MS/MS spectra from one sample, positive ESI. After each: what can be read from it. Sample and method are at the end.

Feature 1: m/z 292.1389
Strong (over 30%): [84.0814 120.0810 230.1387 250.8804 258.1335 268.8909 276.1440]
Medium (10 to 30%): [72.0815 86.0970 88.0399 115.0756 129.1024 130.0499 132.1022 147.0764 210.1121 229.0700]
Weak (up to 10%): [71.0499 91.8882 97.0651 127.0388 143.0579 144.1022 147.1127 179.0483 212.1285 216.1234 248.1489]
The ion is C12H22NO7+. Retention 26 s.

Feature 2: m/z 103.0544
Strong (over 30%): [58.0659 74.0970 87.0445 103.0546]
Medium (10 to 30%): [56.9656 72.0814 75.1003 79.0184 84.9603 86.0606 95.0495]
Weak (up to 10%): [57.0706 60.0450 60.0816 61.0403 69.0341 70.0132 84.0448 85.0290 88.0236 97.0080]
Tentative composition C8H7+. This spectrum alone may not be enough to confirm it. Retention 32 s.

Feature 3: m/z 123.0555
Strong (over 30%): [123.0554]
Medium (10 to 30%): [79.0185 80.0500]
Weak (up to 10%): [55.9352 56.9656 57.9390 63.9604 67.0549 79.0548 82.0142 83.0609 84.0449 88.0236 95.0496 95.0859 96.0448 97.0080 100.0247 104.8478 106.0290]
[M+H]+ of C6H6N2O, probably Nicotinamide, NC(=O)c1cccnc1. Class: Pyridines and derivatives. Retention 28 s.
Annotated peaks: 67.0549 C5H7+ loss of CN2O; 79.0185 C5H3O+ loss of CH4N2; 80.0500 C5H6N+ loss of HNCO; 84.0449 C4H6NO+ loss of C2HN; 96.0448 C5H6NO+ loss of HCN; 106.0290 C6H4NO+ loss of NH3; 123.0554 C6H7N2O+ precursor
Ranked candidates for C6H6N2O [M+H]+: Nicotinamide, NC(=O)c1cccnc1 (85%); not listed (15%)

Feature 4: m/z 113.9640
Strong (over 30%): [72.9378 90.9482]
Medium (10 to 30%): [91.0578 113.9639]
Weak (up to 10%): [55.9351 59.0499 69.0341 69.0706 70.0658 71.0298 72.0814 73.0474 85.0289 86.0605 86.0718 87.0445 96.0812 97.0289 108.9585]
Reads as iron adduct ion (FeC2H4NO+). Retention 28 s.

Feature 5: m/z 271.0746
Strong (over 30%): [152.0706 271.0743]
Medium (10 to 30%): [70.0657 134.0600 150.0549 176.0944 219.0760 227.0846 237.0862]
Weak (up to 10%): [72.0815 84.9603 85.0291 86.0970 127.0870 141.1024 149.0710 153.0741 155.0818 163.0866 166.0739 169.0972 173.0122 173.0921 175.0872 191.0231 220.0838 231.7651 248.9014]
Likely formula C11H14N2O4S ([M+H]+, ion C11H15N2O4S+). Retention 28 s.
Annotated peaks: 70.0657 C4H8N+; 127.0870 C6H11N2O+ loss of C5H4O3S; 134.0600 C8H8NO+ loss of C3H7NO3S; 141.1024 C7H13N2O+ loss of C4H2O3S; 149.0710 C8H9N2O+ loss of C3H6O3S; 150.0549 C8H8NO2+ loss of C3H7NO2S; 152.0706 C8H10NO2+ loss of C3H5NO2S; 169.0972 C8H13N2O2+ loss of C3H2O2S; 176.0944 C10H12N2O+•; 219.0760 C11H11N2O3+ loss of H4OS; 227.0846 C10H15N2O2S+ loss of CO2; 271.0743 C11H15N2O4S+ precursor
Ranked candidates for C11H14N2O4S [M+H]+: Cc1ncc(CO)c(C2NC(C(=O)O)CS2)c1O (23%); Cc1ncc(CO)c(C=NC(CS)C(=O)O)c1O (in silico) (4%); not listed (73%)

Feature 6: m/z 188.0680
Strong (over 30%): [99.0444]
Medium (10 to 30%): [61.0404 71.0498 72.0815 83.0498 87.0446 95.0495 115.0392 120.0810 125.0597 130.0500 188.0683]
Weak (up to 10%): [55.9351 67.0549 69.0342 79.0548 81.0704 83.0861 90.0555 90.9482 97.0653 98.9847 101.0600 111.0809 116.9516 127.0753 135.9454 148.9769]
[M+Na]+ of C9H11NO2, probably Phenylalanine, NC(Cc1ccccc1)C(=O)O. Another ion of the same compound would help confirm this. Retention 32 s.
Annotated peaks: 67.0549 C5H7+ loss of C4H4NNaO2; 69.0342 C4H5O+ loss of C5H6NNaO; 71.0498 C4H7O+ loss of C5H4NNaO; 79.0548 C6H7+ (piece *c1ccccc1); 81.0704 C6H9+ loss of C3H2NNaO2; 83.0498 C5H7O+ loss of C4H4NNaO; 83.0861 C6H11+ loss of C3NNaO2; 87.0446 C4H7O2+ loss of C5H4NNa; 90.0555 C3H8NO2+ loss of C6H3Na; 95.0495 C6H7O+ loss of C3H4NNaO; 97.0653 C6H9O+ loss of C3H2NNaO; 99.0444 C5H7O2+ loss of C4H4NNa; 101.0600 C5H9O2+ loss of C4H2NNa; 111.0809 C7H11O+ loss of C2NNaO; 115.0392 C6H6NNa+•; 120.0810 C8H10N+ phenylalanine immonium; 125.0597 C7H9O2+ loss of C2H2NNa; 188.0683 C9H11NNaO2+ precursor

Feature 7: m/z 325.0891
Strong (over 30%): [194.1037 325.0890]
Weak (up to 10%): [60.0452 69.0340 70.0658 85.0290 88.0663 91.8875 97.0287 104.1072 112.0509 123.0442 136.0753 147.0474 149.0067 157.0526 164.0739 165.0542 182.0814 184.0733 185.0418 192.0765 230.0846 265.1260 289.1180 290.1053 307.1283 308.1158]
By mass alone: 123.0442 C7H7O2+, 112.0509 C4H6N3O+, 104.1072 C5H14NO+, 97.0287 C5H5O2+, 85.0290 C4H5O2+, 69.0340 C4H5O+. No confident formula. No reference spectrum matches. Retention 29 s.

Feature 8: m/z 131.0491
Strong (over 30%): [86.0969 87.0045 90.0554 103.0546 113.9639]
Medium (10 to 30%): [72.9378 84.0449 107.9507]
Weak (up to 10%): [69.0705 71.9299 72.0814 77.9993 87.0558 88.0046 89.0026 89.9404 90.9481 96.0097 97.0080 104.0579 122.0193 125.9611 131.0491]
Neutral losses: CO to 103.0546. By mass alone: 103.0546 C8H7+. No confident formula. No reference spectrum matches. Retention 31 s.

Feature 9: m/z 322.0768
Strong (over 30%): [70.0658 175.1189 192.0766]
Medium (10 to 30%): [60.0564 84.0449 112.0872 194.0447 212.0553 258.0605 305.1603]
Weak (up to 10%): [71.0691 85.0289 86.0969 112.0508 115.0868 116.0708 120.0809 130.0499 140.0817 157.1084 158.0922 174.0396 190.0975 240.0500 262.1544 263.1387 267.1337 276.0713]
The ion is C11H16NO10+. A better scan would help confirm this. Retention 27 s.

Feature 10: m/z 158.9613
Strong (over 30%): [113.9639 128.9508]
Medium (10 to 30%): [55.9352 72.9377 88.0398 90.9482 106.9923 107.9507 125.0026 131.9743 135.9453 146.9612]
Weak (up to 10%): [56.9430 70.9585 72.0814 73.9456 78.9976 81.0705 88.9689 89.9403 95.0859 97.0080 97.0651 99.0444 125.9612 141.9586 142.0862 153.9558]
Reads as inorganic or metal-containing ion. Retention 25 s.

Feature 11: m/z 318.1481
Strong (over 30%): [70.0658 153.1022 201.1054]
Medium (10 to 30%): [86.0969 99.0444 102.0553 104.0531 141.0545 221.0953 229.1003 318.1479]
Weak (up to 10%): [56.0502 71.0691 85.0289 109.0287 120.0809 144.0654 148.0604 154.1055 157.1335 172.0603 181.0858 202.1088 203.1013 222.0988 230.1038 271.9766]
Tentatively Pro-Met-Ala, CSCCC(NC(=O)C1CCCN1)C(=O)NC(C)C(=O)O or a related isomer (C13H23N3O4S, [M+H]+). Class: Carboxylic acids and derivatives. Retention 30 s.
Annotated peaks: 70.0658 C4H8N+; 86.0969 C5H12N+; 99.0444 C5H7O2+; 102.0553 C4H8NO2+; 104.0531 C4H10NS+; 109.0287 C6H5O2+; 120.0809 C8H10N+ loss of C5H14N2O4S; 141.0545 C7H9O3+ loss of C6H15N3OS; 144.0654 C6H10NO3+ loss of C7H14N2OS; 148.0604 C5H10NO4+ loss of C8H14N2S; 153.1022 C8H13N2O+ loss of C5H11NO3S; 181.0858 C10H13O3+ loss of C3H11N3OS; 201.1054 C9H17N2OS+ loss of C4H7NO3; 221.0953 C8H17N2O3S+ loss of C5H7NO; 229.1003 C10H17N2O2S+ loss of C3H7NO2; 318.1479 C13H24N3O4S+ precursor
Ranked candidates for C13H23N3O4S [M+H]+: Pro-Met-Ala, CSCCC(NC(=O)C1CCCN1)C(=O)NC(C)C(=O)O (62%); not listed (38%)

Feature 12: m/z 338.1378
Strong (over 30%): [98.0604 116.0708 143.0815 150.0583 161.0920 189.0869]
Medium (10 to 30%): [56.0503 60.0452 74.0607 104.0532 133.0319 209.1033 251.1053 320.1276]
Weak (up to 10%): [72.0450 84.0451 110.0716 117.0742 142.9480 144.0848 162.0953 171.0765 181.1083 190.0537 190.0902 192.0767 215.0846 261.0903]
Tentatively Ser-Thr-Met, CSCCC(NC(=O)C(NC(=O)C(N)CO)C(C)O)C(=O)O or a related isomer (C12H23N3O6S, [M+H]+). Class: Carboxylic acids and derivatives. Retention 26 s.
Annotated peaks: 56.0503 C3H6N+; 60.0452 C2H6NO+; 72.0450 C3H6NO+; 74.0607 C3H8NO+; 84.0451 C4H6NO+; 98.0604 C5H8NO+; 104.0532 C4H10NS+; 110.0716 C5H8N3+; 116.0708 C5H10NO2+; 133.0319 C5H9O2S+; 143.0815 C6H11N2O2+ loss of C6H13NO4S; 150.0583 C5H12NO2S+ loss of C7H12N2O4; 161.0920 C6H13N2O3+ loss of C6H11NO3S; 171.0765 C7H11N2O3+ loss of C5H13NO3S; 181.1083 C7H17O5+ loss of C5H7N3OS; 189.0869 C7H13N2O4+ loss of C5H11NO2S; 190.0537 C7H12NO3S+ loss of C5H12N2O3; 192.0767 C9H10N3O2+ loss of C3H14O4S; 215.0846 C9H15N2O2S+ loss of C3H9NO4; 261.0903 C10H17N2O4S+ loss of C2H7NO2; 320.1276 C12H22N3O5S+ loss of H2O
Ranked candidates for C12H23N3O6S [M+H]+: Ser-Thr-Met, CSCCC(NC(=O)C(NC(=O)C(N)CO)C(C)O)C(=O)O (41%); not listed (59%)

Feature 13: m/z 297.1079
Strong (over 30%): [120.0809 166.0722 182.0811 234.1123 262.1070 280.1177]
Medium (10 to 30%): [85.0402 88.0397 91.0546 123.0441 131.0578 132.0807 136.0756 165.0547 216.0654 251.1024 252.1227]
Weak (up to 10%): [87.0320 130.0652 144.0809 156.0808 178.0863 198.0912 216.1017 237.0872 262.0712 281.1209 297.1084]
Tentatively Aspartyltyrosine, NC(CC(=O)O)C(=O)NC(Cc1ccc(O)cc1)C(=O)O or a related isomer (C13H16N2O6, [M+H]+). Retention 30 s.
Annotated peaks: 85.0402 C3H5N2O+; 88.0397 C3H6NO2+; 91.0546 C7H7+; 120.0809 C8H10N+ loss of C5H7NO6; 123.0441 C7H7O2+ loss of C6H10N2O4; 130.0652 C9H8N+ loss of C4H9NO6; 132.0807 C9H10N+ loss of C4H7NO6; 136.0756 C8H10NO+ loss of C5H7NO5; 144.0809 C10H10N+ loss of C3H7NO6; 156.0808 C11H10N+ loss of C2H7NO6; 165.0547 C9H9O3+ loss of C4H8N2O3; 166.0722 C5H12NO5+ loss of C8H5NO; 178.0863 C10H12NO2+ loss of C3H5NO4; 182.0811 C9H12NO3+ loss of C4H5NO3; 216.0654 C12H10NO3+ loss of CH7NO3; 237.0872 C11H13N2O4+ loss of C2H4O2; 251.1024 C12H15N2O4+ loss of CH2O2; 262.0712 C13H12NO5+ loss of H2O + NH3; 297.1084 C13H17N2O6+ precursor
Ranked candidates for C13H16N2O6 [M+H]+: Aspartyltyrosine, NC(CC(=O)O)C(=O)NC(Cc1ccc(O)cc1)C(=O)O (36%); NC(=O)CC(NC(Cc1ccc(O)cc1)C(=O)O)C(=O)O (4%); not listed (60%)

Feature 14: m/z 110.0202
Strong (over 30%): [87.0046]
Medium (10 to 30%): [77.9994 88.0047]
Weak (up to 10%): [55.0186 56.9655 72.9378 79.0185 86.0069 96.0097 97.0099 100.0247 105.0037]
Reads as magnesium adduct ion (MgC2H4N3O+). A better scan would help confirm this. Retention 32 s.

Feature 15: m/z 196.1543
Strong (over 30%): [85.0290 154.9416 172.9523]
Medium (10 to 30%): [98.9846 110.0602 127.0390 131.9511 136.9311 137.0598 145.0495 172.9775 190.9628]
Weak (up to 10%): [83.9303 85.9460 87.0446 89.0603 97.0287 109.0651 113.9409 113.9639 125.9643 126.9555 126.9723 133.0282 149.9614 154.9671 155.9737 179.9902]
No confident formula. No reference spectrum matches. Retention 25 s.

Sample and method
Sample origin: Homo sapiens
Acquired on: Q Exactive
Study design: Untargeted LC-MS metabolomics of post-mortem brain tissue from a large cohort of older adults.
Sample metadata: material: brain tissue
Dataset: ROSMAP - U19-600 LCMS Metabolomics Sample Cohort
